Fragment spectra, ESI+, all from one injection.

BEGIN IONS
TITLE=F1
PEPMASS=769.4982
99.106 7
109.103 7 C8H13+
120.964 5
137.133 6 C10H17+
144.991 5
154.150 5
157.122 8 C9H17O2+
157.156 4
175.141 6
195.003 100 C3H9NaO6P+
196.007 9
198.976 5 C5H5NaO5P+
206.031 6
219.214 4
265.255 4 C18H33O+
311.046 6
311.260 5 C19H35O3+
321.250 5
321.278 5
409.281 5
459.824 6
506.339 6
515.277 6
535.475 5
536.819 5
541.328 4
551.499 7
575.496 16
576.504 6
577.511 10
597.478 11
598.488 9
616.520 5
703.257 4
711.419 4 C36H65NaO10P+ (loss of C4H10)
769.497 32 precursor
END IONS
Ion C40H75NaO10P+, likely [M+Na]+ of C40H75O10P; structure open. Likely class: Glycerophospholipids. Confidence 0.80. Retention time: 10.5 min.

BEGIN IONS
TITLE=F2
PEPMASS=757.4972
81.068 7
87.042 8 C4H7O2+
109.106 7
117.089 9
137.106 7
175.130 7
176.990 9
195.002 100 C3H9NaO6P+
196.005 10
210.088 8
233.174 19 C12H25O4+
235.156 8
385.037 7
388.246 7
401.772 7
409.261 7
410.774 8
437.276 7
438.293 9
438.787 18
447.290 9
467.303 12
483.007 7
487.324 7
496.327 8
523.474 8
525.348 8
563.499 22
564.506 28
585.492 9
612.420 8
621.413 10
622.414 9
641.439 8
755.457 23
757.491 24 precursor
END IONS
Ion formula probably C39H75NaO10P+. Retention time: 10.5 min.

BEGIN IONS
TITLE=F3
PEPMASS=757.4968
93.072 5
95.084 8
173.152 5 C10H21O2+
175.134 8 C9H19O3+
184.076 6
186.123 5
195.002 100 C3H9NaO6P+
196.005 10
265.249 8 C16H34NaO+
267.178 5 C12H27O6+
293.196 5 C14H29O6+
351.737 6
380.241 5
389.233 5
390.254 7
409.265 8
409.768 11
421.226 5
438.289 5
439.293 4
447.284 6
467.306 6 C26H43O7+
467.808 5
496.331 17
525.341 5
538.490 6
563.500 18
565.511 6
582.373 6
585.476 11
586.488 8
612.405 7
670.451 5
679.452 5 C33H69NaO10P+ (loss of C6H6)
755.454 5
757.494 14 precursor
END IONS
Ion formula probably C39H75NaO10P+. Confidence 0.58. Retention time: 10.6 min.

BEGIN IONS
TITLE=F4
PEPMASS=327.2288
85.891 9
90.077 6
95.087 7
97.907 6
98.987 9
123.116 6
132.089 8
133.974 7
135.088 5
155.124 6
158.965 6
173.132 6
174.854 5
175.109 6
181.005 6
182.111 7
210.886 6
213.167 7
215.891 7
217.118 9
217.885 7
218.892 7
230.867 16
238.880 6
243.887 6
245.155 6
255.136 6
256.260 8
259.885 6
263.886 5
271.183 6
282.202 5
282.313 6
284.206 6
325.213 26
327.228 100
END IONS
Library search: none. Formula: undetermined. By mass alone: 95.087 C7H11+. Retention time: 10.6 min.

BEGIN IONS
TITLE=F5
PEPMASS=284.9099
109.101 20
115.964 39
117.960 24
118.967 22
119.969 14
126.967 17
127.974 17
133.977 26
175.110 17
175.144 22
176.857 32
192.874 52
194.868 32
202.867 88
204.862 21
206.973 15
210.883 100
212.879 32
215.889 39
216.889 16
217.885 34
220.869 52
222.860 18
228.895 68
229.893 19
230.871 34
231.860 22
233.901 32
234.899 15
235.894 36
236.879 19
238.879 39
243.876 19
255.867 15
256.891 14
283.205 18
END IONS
Reads as inorganic or metal-containing ion. This scan alone may not settle the call. Confidence 0.58. Retention time: 10.9 min.

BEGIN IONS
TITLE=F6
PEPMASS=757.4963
95.095 3
99.084 3
110.105 3
115.081 3
125.136 2
135.121 2
149.135 4
151.142 2
155.142 2
157.125 3
176.989 6
187.113 2
195.003 100 C3H9NaO6P+
196.004 6
197.008 2
215.154 2
225.223 3
233.167 2
291.236 2
299.274 2
367.282 2
373.235 4
401.211 3
409.760 2
447.298 6
448.302 3
467.301 4
538.489 2
563.499 14
564.511 8
565.510 3
566.520 3
585.477 6
621.425 3
755.451 9
757.491 17 precursor
END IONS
Ion formula probably C39H75NaO10P+. Retention time: 10.9 min.

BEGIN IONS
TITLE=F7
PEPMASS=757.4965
79.060 3
93.072 3
109.098 3
111.117 3
113.101 3
117.089 13
177.059 3
191.178 3
195.003 100 C3H9NaO6P+
196.009 5
233.171 3
243.158 3
251.243 3
266.250 3
327.209 3
339.289 4
380.255 3
438.283 4
441.255 3
467.304 4
495.321 3
496.336 3
563.502 17
564.508 4
565.507 8
583.392 5 C29H60O9P+
585.485 6
586.481 6
612.913 3
623.073 3
640.942 3
651.305 3
679.458 3
755.456 8
755.522 3
757.496 21 precursor
END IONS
Ion formula probably C39H75NaO10P+. Retention time: 10.9 min.

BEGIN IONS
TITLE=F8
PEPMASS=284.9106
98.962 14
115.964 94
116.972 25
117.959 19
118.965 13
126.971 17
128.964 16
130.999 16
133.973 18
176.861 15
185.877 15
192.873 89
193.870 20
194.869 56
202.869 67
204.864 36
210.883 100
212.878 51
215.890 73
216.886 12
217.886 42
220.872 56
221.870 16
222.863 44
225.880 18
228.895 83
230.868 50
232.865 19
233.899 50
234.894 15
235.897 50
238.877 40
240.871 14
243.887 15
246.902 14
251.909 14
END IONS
Reads as inorganic or metal-containing ion. Confidence 0.80. Retention time: 11.1 min.

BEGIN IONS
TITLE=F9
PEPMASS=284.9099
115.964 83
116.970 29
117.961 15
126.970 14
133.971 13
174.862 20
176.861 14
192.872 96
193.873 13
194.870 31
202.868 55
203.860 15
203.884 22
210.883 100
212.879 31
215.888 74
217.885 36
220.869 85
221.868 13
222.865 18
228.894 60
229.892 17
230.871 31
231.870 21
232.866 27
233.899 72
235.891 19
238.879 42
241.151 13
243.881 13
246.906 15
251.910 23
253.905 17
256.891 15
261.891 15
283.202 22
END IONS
Reads as inorganic or metal-containing ion. Confidence 0.80. Retention time: 11.3 min.

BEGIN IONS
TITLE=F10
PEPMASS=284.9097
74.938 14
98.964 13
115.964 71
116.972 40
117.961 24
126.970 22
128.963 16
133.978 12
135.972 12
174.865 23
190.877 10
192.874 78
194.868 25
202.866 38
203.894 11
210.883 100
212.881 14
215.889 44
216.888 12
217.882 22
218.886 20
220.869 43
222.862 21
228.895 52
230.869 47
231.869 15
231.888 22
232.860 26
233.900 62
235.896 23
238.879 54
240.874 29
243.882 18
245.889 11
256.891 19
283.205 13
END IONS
Reads as inorganic or metal-containing ion. Confidence 0.80. Retention time: 11.4 min.

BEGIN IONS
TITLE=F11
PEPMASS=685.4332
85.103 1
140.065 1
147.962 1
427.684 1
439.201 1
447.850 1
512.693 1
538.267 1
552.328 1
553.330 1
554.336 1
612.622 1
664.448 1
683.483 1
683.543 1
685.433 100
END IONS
Ion formula probably C42H63NaO4P+. Another ion of the same compound would help confirm this. Retention time: 11.5 min.

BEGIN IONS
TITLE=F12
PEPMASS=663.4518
122.097 5
211.210 6
233.094 6
327.079 12
337.138 6
351.728 6
352.246 7
383.141 11 C22H24O4P+
384.143 8
389.247 7
409.310 5
409.777 5
438.277 5
439.200 40 C26H32O4P+
440.203 8
447.305 8 C27H44O3P+
483.251 5
491.365 6 C30H52O3P+
495.264 100 C30H40O4P+
495.333 9
496.268 43
496.341 6
497.274 9
498.276 6
523.465 11
549.420 5
551.325 81 C34H48O4P+
551.423 6
552.329 25
553.326 18
563.374 16
607.390 43 C38H56O4P+ (loss of C4H8)
608.390 25
609.393 8
661.450 8
663.452 30 precursor
END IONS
[M+H]+ of C42H63O4P, probably Tris(2,4-di-tert-butylphenyl)phosphate, CC(C)(C)c1ccc(OP(=O)(Oc2ccc(C(C)(C)C)cc2C(C)(C)C)Oc2ccc(C(C)(C)C)cc2C(C)(C)C)c(C(C)(C)C)c1. Likely class: Organic phosphoric acids and derivatives. Confidence 0.81. Retention time: 11.6 min.
Chance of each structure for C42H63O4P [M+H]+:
Tris(2,4-di-tert-butylphenyl)phosphate, CC(C)(C)c1ccc(OP(=O)(Oc2ccc(C(C)(C)C)cc2C(C)(C)C)Oc2ccc(C(C)(C)C)cc2C(C)(C)C)c(C(C)(C)C)c1: 0.81
something else: 0.19

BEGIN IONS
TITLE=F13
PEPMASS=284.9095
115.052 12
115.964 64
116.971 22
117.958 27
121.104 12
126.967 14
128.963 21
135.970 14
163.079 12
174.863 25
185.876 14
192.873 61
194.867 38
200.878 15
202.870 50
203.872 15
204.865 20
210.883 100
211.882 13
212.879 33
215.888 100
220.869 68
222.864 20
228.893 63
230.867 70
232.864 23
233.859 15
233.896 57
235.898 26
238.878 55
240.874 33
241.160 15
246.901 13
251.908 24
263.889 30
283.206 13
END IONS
Reads as inorganic or metal-containing ion. Confidence 0.80. Retention time: 11.9 min.

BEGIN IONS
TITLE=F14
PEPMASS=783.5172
85.099 7
123.125 7
124.087 14
150.137 8
151.156 7
157.098 7
176.993 8
186.127 9
195.001 100
196.006 13
198.973 13
228.817 7
244.172 8
265.253 10
339.017 7
373.217 7
399.130 7
409.751 7
438.805 11
447.303 8 C25H45NaO3P+
467.802 11
496.827 7
505.339 7
516.276 7
554.360 12
563.492 8
583.884 7
589.521 8
590.524 11
591.516 7
612.495 14
613.911 8
641.434 8
670.954 7
780.478 15
783.519 12 precursor
END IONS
Ion C41H77NaO10P+, likely [M+Na]+ of C41H77O10P; structure open. Likely class: Glycerophospholipids. Confidence 0.75. Retention time: 12.0 min.

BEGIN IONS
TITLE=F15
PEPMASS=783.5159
122.112 6
137.133 6 C10H17+
149.125 6
157.108 6
195.002 100 C3H9NaO6P+
195.042 6
196.005 6
197.009 6
215.138 6
245.173 7 C13H25O4+
349.193 6
351.725 6
352.250 6
374.239 6
380.254 6
395.264 6
409.265 7
417.233 7
466.291 6
467.301 8
467.805 11
496.414 6
525.343 14
546.343 6
554.377 9
563.377 7
563.503 14
583.403 7
589.520 8
611.489 8
612.496 10
698.473 8
698.965 6
780.476 14
781.476 11
783.520 32 precursor
END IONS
Ion formula probably C41H77NaO10P+. Retention time: 12.0 min.

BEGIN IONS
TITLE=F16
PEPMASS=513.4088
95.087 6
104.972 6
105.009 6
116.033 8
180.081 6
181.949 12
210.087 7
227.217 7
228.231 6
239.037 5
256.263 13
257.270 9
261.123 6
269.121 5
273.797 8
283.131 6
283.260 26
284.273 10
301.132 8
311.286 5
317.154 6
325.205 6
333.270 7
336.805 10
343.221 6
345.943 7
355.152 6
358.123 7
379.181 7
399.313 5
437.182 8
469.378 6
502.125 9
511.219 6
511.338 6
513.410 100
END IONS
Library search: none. Formula: undetermined. By mass alone: 116.033 C4H6NO3+, 95.087 C7H11+. Retention time: 12.2 min.

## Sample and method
Source given for the study: environmental samples
MS platform: maXis
Preparation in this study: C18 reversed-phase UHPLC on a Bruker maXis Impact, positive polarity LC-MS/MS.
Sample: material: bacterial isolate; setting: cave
Title: Cave Bacteria Metabolic Profiling
